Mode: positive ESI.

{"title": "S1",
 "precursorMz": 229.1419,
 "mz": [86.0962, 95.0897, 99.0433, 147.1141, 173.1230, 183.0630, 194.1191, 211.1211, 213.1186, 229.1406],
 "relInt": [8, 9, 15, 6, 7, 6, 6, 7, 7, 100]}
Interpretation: Low-mass fragments fit 86.0962 C5H12N+. Formula: undetermined. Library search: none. RT 3.0 min.
